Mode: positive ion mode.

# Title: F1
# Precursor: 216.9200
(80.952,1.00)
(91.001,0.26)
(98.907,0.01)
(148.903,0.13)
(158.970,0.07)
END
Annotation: Likely inorganic or metal-containing ion. This scan alone may not settle the call. RT = 106 s

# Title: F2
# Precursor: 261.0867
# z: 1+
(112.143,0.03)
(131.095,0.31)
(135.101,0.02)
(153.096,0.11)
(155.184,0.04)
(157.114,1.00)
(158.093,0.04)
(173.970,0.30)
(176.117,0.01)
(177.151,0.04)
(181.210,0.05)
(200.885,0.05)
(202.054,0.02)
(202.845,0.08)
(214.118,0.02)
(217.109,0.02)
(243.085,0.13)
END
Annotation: Tentative composition C8H18N2NaO4S+. This scan alone may not settle the call. Much of the strong signal is not assigned to this ion. RT = 106 s

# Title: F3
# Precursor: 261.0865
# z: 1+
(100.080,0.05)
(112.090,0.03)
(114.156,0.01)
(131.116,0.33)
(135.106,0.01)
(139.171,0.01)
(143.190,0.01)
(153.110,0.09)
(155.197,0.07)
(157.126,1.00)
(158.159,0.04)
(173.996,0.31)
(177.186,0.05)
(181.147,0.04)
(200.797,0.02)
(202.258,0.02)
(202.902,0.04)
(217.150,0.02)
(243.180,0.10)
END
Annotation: The ion is C8H18N2NaO4S+. This scan alone may not settle the call. Much of the strong signal is not assigned to this ion. RT = 107 s

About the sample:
Species: Homo sapiens
Acquired on: LTQ Orbitrap Velos (Thermo Scientific)
Material: maternal plasma
Project: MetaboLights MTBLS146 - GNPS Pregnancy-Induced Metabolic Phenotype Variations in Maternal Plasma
